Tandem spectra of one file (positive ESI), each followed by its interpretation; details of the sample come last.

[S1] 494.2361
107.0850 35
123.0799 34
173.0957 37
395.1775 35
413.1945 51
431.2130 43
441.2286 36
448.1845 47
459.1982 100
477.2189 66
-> Fragments with one fitting formula: 123.0799 C8H11O+, 107.0850 C8H11+. RT = 415 s

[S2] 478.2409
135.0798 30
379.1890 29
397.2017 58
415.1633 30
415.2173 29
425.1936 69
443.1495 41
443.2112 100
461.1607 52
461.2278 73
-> Fragments with one fitting formula: 135.0798 C9H11O+. RT = 415 s

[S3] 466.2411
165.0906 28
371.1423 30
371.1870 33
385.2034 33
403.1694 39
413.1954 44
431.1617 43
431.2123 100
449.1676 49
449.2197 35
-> Fragments with one fitting formula: 165.0906 C10H13O2+. RT = 415 s

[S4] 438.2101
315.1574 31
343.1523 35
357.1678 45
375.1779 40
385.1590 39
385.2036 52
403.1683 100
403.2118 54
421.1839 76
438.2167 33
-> Unassigned. RT = 416 s

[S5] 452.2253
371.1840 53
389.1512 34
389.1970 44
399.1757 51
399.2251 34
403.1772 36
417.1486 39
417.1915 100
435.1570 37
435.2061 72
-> Not annotated. RT = 416 s

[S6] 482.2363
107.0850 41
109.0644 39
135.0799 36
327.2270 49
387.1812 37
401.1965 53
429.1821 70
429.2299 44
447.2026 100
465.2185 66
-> Fragments with one fitting formula: 135.0799 C9H11O+, 109.0644 C7H9O+, 107.0850 C8H11+. RT = 417 s

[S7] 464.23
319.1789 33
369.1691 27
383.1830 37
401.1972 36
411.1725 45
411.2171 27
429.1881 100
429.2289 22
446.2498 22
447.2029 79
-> No annotation. RT = 417 s

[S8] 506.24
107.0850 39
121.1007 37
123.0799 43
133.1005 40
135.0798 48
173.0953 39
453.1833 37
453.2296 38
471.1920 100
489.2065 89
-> Fragments with one fitting formula: 135.0798 C9H11O+, 133.1005 C10H13+, 123.0799 C8H11O+, 121.1007 C9H13+, 107.0850 C8H11+. RT = 418 s

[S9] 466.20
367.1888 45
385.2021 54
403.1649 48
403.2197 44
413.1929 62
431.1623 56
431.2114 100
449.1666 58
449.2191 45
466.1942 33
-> Likely calcium adduct ion: CaC18H38N2O7S+. RT = 418 s

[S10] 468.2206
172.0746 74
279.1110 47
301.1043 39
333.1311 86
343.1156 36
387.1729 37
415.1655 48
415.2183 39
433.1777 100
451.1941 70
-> No confident match or formula. RT = 421 s

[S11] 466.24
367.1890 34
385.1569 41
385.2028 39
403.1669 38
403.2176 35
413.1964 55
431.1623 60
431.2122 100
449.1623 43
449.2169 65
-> No annotation. RT = 422 s

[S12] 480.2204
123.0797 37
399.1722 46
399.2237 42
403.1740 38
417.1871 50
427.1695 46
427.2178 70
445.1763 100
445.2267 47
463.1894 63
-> Fragments with one fitting formula: 123.0797 C8H11O+. RT = 422 s

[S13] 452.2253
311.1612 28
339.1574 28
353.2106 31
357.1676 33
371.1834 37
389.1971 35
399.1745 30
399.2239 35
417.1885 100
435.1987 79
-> No confident match or formula. RT = 423 s

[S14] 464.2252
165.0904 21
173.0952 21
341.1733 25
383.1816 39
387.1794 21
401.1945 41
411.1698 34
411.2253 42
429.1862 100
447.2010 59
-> Fragments with one fitting formula: 165.0904 C10H13O2+. RT = 424 s

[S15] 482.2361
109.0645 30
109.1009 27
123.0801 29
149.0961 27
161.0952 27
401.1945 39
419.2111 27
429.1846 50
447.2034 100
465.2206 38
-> Fragments with one fitting formula: 123.0801 C8H11O+, 109.1009 C8H13+, 109.0645 C7H9O+. RT = 426 s

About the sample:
Source given for the study: environmental samples
MS platform: Q Exactive
Study design: Non-targeted LC-MS/MS of dissolved organic matter extracted from Amazon rain-forest soil water. Samples appear to be taken at several sites, replicate plots and depths or times, alongside blanks and QC runs.
Run details: method: C18 reverse phase, positive mode, Q Exactive; setting: Amazon rain-forest soil; extract: solid phase extraction (PPL), methanol; material: soil dissolved organic matter
Dataset: Soil DOM
Keywords: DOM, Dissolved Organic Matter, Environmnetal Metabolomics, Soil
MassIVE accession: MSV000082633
